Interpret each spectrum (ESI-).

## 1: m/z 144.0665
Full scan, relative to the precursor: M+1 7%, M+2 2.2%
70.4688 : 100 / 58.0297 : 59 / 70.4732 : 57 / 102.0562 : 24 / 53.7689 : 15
[M-H]- of C6H11NO3; best candidate, uncertain: 4-acetamidobutanoate, CC(=O)NCCCC(=O)O. Much of the strong signal is not assigned to this ion. Retention time: 2112 s. CE 37.

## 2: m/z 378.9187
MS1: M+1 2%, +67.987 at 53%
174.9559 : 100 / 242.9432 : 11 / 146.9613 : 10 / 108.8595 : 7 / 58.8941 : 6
Likely inorganic or metal-containing ion. Retention time: 2129 s. CE 37.

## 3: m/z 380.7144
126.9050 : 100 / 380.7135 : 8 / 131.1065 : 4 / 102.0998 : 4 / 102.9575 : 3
Likely inorganic or metal-containing ion. Retention time: 2111 s. CE 37.

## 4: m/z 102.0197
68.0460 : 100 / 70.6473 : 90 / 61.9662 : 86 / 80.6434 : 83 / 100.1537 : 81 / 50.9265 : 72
Tentative composition C3H4NO3-. Much of the strong signal is not assigned to this ion. The spectrum may be mixed. Retention time: 2122 s. CE 37.

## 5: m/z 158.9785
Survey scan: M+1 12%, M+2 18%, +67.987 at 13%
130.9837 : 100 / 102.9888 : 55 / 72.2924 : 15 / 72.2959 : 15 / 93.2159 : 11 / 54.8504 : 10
Probably not a sample metabolite as such: magnesium adduct ion, MgC3H3O6-. Retention time: 2129 s. CE 37.

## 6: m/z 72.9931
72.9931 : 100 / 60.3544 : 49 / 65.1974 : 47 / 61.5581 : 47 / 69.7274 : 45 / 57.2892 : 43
Ion formula C2HO3-; adduct and structure open. A better scan would help confirm this. Much of the strong signal is not assigned to this ion. Retention time: 2121 s. CE 37.

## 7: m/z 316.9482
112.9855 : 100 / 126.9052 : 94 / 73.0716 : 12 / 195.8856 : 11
Likely inorganic or metal-containing ion. The spectrum may be mixed. Retention time: 2126 s. CE 37.

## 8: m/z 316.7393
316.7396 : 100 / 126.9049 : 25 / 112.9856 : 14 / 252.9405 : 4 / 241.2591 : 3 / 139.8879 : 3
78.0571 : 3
Likely inorganic or metal-containing ion. Retention time: 2116 s. CE 37.

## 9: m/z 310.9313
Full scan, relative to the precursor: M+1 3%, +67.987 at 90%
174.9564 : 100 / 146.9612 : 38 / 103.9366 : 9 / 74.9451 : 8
Likely inorganic or metal-containing ion. Retention time: 2118 s. CE 37.

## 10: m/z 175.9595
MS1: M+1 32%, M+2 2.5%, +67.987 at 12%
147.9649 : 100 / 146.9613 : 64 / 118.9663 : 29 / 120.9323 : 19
Likely inorganic or metal-containing ion. Retention time: 2127 s. CE 37.

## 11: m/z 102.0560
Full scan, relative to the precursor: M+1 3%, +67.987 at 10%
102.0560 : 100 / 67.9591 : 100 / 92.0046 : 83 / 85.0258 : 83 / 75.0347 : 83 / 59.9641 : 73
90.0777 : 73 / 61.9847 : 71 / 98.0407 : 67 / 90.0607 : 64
C4H8NO2-; most likely C4H9NO2 as [M-H]-. No structure assigned. Much of the strong signal is not assigned to this ion. Retention time: 2111 s. CE 37.

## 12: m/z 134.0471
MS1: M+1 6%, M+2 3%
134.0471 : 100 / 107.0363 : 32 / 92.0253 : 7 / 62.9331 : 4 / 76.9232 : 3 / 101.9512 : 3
[M-H]- of C5H5N5, probably Adenine, Nc1nc[nH]c2ncnc1-2. Retention time: 2108 s. CE 37.
Chance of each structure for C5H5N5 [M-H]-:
Adenine, Nc1nc[nH]c2ncnc1-2 (0.89)
other (0.11)
Peak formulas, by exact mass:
92.0253 = C4H2N3- loss of CH2N2
107.0363 = C4H3N4- loss of HCN
134.0471 = C5H4N5- precursor

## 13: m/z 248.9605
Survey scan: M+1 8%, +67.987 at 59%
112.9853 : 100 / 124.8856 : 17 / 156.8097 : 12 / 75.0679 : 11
Likely inorganic or metal-containing ion. Retention time: 2114 s. CE 37.

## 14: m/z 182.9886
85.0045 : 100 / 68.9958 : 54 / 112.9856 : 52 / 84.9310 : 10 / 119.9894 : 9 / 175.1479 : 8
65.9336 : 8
Tentative composition C3HF6O2-. The spectrum may be mixed. Retention time: 2124 s. CE 37.
Peak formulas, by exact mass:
68.9958 = CF3-
112.9856 = C2F3O2- loss of CHF3

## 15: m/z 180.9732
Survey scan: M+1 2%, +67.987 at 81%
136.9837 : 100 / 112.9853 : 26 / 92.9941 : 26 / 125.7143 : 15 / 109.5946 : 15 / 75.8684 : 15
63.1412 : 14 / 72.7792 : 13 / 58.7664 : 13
Likely inorganic or metal-containing ion. Retention time: 2115 s. CE 37.

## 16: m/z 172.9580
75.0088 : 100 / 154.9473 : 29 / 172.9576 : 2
No confident formula. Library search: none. The spectrum may be mixed. Retention time: 2121 s. CE 37.

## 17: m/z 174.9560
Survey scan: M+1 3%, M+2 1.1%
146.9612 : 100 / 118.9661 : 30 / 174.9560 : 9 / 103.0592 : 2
Likely inorganic or metal-containing ion. Retention time: 2108 s. CE 37.

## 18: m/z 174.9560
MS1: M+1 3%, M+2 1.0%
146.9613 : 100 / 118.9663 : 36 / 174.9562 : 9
Likely inorganic or metal-containing ion. Retention time: 2132 s. CE 37.

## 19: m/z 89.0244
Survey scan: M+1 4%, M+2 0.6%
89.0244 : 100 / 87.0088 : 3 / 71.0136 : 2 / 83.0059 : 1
Ion formula C3H5O3-; adduct and structure open. Retention time: 2131 s. CE 37.

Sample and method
Organism or sample type: Mus musculus
Mass spectrometer: Thermo Q Exactive Plus Orbitrap
Genotype: GLS2 knockout
Material: primary hepatocytes
Time: 60 min after glutamine
Treatment: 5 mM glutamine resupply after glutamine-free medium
Run details: chromatography: Other; HILICpak VT50 2D column (150 mm x 2.0 mm, 5 µm particle size, Shodex, Japan)
Data set: GLS2KO vs WT mouse hepatocytes
